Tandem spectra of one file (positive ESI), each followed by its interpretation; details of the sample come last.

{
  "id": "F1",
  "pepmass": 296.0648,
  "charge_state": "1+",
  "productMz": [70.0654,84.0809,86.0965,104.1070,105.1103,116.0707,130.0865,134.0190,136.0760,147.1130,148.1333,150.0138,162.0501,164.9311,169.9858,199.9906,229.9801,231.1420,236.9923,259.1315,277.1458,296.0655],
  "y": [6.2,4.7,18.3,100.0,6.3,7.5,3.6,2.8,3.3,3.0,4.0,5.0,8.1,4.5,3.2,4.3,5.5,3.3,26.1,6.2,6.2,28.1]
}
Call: [M+K]+ of C8H20NO6P, probably Glycero-3-phosphocholine, C[N+](C)(C)CCOP(=O)([O-])OCC(O)CO. Class: Glycerophospholipids. Estimated probability 0.89. Elutes at 20 s.
Ranked candidates for C8H20NO6P [M+K]+: Glycero-3-phosphocholine, C[N+](C)(C)CCOP(=O)([O-])OCC(O)CO: 89%; none of these: 11%
Peak formulas, by exact mass: 70.0654 C4H8N+; 84.0809 C5H10N+; 86.0965 C5H12N+; 104.1070 C5H14NO+ choline; 116.0707 C5H10NO2+; 148.1333 C7H18NO2+; 236.9923 C5H11KO6P+ (loss of C3H9N); 296.0655 precursor

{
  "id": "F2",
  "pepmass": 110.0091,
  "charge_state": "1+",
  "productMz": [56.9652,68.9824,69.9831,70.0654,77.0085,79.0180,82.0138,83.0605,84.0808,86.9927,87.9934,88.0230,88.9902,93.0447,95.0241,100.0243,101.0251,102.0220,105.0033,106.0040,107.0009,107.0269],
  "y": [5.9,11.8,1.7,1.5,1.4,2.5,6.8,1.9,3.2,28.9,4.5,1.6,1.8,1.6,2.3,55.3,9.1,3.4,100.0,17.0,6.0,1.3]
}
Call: Reads as magnesium adduct ion (MgC3H4NO2+). Estimated probability 0.96. Elutes at 20 s.

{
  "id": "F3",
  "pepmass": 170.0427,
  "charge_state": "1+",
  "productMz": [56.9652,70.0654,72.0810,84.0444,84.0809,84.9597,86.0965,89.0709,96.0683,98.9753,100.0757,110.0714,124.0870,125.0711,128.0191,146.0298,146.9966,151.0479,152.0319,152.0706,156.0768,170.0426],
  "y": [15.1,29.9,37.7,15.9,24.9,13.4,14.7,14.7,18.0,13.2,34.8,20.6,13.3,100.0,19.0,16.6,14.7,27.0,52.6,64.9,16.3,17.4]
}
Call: Likely formula C5H9NO4 ([M+Na]+, ion C5H9NNaO4+). Much of the strong signal is not assigned to this ion. Elutes at 22 s.

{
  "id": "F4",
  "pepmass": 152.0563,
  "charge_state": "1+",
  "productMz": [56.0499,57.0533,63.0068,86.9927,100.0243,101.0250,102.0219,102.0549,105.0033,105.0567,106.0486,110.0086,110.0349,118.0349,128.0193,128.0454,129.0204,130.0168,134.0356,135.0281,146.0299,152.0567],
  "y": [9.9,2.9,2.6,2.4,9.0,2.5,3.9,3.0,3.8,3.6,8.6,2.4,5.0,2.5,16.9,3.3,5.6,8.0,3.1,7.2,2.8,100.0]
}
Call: Composition C5H6N5O+; not identified further. Elutes at 22 s.

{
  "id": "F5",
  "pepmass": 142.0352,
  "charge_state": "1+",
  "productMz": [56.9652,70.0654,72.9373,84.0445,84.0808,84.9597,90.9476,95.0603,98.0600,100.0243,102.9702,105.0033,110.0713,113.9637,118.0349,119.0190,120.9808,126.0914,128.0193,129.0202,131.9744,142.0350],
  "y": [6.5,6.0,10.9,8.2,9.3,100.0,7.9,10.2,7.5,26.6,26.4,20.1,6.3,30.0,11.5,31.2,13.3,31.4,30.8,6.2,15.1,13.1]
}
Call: Neutral losses: C2H2O to 100.0243. Elutes at 23 s.

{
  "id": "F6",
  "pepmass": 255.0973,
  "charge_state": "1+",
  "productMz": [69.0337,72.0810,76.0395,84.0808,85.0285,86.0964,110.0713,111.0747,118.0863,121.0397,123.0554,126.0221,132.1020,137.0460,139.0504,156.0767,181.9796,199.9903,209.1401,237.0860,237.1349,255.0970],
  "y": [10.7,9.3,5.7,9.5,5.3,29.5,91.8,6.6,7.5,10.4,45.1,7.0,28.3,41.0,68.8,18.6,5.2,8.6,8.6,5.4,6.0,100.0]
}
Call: Composition C11H15N2O5+; not identified further. Estimated probability 0.97. Elutes at 23 s.
Peak formulas, by exact mass: 69.0337 C4H5O+; 72.0810 C4H10N+; 76.0395 C2H6NO2+; 84.0808 C5H10N+; 85.0285 C4H5O2+; 86.0964 C5H12N+; 118.0863 C5H12NO2+; 121.0397 C6H5N2O+; 123.0554 C6H7N2O+; 137.0460 C7H7NO2+•; 139.0504 C6H7N2O2+; 237.0860 C11H13N2O4+ (loss of H2O); 255.0970 precursor

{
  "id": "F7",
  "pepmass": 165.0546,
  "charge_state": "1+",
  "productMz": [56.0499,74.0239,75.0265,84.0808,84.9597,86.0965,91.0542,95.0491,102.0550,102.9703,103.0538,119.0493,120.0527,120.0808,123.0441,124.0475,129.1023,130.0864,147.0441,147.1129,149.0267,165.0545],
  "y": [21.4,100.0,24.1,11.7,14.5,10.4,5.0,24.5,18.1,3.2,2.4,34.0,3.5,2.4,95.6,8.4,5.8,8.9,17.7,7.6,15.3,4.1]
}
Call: Neutral losses: H2O to 147.0441, C2H2O to 123.0441, CH2O2 to 119.0493. Fragments with one fitting formula: 102.0550 C4H8NO2+, 91.0542 C7H7+, 86.0965 C5H12N+, 56.0499 C3H6N+. Elutes at 24 s.

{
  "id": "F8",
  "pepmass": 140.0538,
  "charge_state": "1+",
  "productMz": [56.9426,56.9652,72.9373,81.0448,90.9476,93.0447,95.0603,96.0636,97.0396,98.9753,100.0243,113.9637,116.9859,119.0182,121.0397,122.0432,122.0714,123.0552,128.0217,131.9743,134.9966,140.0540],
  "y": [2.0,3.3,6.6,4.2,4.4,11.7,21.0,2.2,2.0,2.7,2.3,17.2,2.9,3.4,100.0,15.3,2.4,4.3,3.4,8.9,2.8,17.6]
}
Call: [M+H]+ of C6H6N2O2, probably Urocanic acid, O=C(O)C=Cc1cnc[nH]1. The selected precursor is its M+1 isotope peak. Estimated probability 0.74. Elutes at 24 s.

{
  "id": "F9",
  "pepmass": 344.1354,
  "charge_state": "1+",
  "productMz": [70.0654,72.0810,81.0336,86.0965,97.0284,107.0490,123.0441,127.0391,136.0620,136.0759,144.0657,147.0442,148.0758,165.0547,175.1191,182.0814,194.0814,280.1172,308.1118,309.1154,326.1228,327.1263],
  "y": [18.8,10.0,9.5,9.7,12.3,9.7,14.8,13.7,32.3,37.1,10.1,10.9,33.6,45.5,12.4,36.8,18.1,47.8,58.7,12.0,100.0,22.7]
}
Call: Likely N-Fructosyl tyrosine, O=C(O)C(Cc1ccc(O)cc1)NCC1(O)OC(CO)C(O)C1O or a close isomer (C15H21NO8, [M+H]+). Class: Carboxylic acids and derivatives. Estimated probability 0.88. Elutes at 25 s.
Ranked candidates for C15H21NO8 [M+H]+: N-Fructosyl tyrosine, O=C(O)C(Cc1ccc(O)cc1)NCC1(O)OC(CO)C(O)C1O: 27%; N-(1-deoxy-fructopyranos-1-yl)-tyrosine betaine, O=C(O)C(Cc1ccc(O)cc1)NCC1(O)OCC(O)C(O)C1O: 15%; O=C(O)C(Cc1ccc(O)cc1)NCC(=O)C(O)C(O)C(O)CO: 3%; none of these: 55%
Peak formulas, by exact mass: 70.0654 C4H8N+; 72.0810 C4H10N+; 81.0336 C5H5O+; 86.0965 C5H12N+; 97.0284 C5H5O2+; 107.0490 C7H7O+; 123.0441 C7H7O2+; 127.0391 C6H7O3+; 136.0759 C8H10NO+; 144.0657 C6H10NO3+; 147.0442 C9H7O2+; 148.0758 C9H10NO+; 165.0547 C9H9O3+; 182.0814 C9H12NO3+; 194.0814 C10H12NO3+; 280.1172 C14H18NO5+ (loss of CH2O2 + H2O); 308.1118 C15H18NO6+ (loss of 2 H2O); 326.1228 C15H20NO7+ (loss of H2O)

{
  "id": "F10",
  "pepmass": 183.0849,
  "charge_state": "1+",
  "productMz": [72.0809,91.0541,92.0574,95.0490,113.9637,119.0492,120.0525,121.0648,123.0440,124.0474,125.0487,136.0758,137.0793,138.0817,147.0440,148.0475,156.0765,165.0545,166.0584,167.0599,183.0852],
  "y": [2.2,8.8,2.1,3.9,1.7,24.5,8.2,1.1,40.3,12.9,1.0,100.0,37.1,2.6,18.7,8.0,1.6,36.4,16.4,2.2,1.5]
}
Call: [M+H]+ of C9H11NO3, probably Tyrosine, NC(Cc1ccc(O)cc1)C(=O)O. Class: Carboxylic acids and derivatives. The selected precursor is its M+1 isotope peak. Estimated probability 0.86. Elutes at 27 s.

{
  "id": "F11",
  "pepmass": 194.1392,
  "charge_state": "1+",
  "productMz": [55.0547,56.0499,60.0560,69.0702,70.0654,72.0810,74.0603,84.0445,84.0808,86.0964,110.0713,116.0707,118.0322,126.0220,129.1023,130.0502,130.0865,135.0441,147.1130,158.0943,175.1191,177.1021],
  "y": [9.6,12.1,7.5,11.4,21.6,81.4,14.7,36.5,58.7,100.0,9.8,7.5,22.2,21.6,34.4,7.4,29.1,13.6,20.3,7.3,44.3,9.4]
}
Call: Fragments with one fitting formula: 86.0964 C5H12N+, 74.0603 C3H8NO+, 72.0810 C4H10N+. Possible markers: 86.0964 (leucine or isoleucine immonium). Tentative formulas, best first: C8H20NO4+, score 0.40. Elutes at 28 s.

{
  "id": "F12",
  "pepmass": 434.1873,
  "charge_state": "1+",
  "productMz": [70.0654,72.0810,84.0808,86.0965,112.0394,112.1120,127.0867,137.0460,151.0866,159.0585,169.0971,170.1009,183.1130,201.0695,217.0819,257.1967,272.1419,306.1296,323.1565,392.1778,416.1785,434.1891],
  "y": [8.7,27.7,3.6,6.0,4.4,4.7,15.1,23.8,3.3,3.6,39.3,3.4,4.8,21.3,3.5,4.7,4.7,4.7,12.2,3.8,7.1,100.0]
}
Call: Likely formula C17H31N5O4S2 ([M+H]+, ion C17H32N5O4S2+). Class: Carboxylic acids and derivatives. Estimated probability 0.84. Elutes at 29 s.
Peak formulas, by exact mass: 70.0654 C4H8N+; 72.0810 C4H10N+; 84.0808 C5H10N+; 86.0965 C5H12N+; 112.0394 C5H6NO2+; 112.1120 C7H14N+; 127.0867 C6H11N2O+; 151.0866 C8H11N2O+; 159.0585 C6H11N2OS+; 169.0971 C8H13N2O2+; 183.1130 C9H15N2O2+; 217.0819 C9H17N2S2+; 257.1967 C12H25N4O2+; 272.1419 C12H22N3O2S+; 306.1296 C12H24N3O2S2+; 323.1565 C12H27N4O2S2+; 392.1778 C15H30N5O3S2+ (loss of C2H2O); 416.1785 C17H30N5O3S2+ (loss of H2O); 434.1891 precursor

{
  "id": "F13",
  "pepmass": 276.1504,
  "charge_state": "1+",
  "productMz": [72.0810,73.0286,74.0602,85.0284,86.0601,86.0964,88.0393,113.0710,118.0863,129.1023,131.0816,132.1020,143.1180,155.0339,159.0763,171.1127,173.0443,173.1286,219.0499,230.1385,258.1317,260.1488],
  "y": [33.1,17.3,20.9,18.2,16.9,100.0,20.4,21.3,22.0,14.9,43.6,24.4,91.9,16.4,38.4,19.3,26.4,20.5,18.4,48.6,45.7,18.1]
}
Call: Fragments with one fitting formula: 113.0710 C5H9N2O+, 86.0964 C5H12N+, 74.0602 C3H8NO+, 73.0286 C3H5O2+, 72.0810 C4H10N+. Possible markers: 86.0964 (leucine or isoleucine immonium). Elutes at 31 s.

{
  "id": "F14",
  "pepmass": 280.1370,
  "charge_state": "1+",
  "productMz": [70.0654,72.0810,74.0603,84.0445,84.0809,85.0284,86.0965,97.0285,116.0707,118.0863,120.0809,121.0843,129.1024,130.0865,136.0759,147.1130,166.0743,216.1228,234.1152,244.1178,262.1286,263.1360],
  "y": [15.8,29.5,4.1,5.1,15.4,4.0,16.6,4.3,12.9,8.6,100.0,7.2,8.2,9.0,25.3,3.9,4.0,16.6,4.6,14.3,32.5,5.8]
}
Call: Likely formula C14H18N2O4 ([M+H]+, ion C14H19N2O4+). The selected precursor is its M+1 isotope peak. Estimated probability 0.87. Elutes at 32 s.

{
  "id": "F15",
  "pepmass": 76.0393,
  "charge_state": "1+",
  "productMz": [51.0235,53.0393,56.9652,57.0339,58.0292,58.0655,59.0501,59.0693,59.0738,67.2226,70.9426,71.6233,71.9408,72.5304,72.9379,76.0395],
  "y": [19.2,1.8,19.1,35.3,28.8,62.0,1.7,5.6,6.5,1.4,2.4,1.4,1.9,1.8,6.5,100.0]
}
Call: Composition C2H6NO2+; not identified further. Possibly formed in the source. Elutes at 34 s.

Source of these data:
Sample origin: Mus musculus
Mass spectrometer: Q-Exactive
Study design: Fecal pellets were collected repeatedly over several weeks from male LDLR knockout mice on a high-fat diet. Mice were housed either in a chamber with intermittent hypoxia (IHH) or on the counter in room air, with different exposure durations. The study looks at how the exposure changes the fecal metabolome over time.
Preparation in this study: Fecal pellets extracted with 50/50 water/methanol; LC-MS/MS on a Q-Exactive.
Sample metadata: cage: 3; latitude and longitude as deposited: 32.84 N, 117.26 W; extract: 50/50 water/methanol; time: collection 9; setting: On counter; genotype: LDLR knockout; treatment: room air control; dose: 8 weeks; medium: high-fat diet; material: feces
Dataset: Mouse Fecal Metabolites
MassIVE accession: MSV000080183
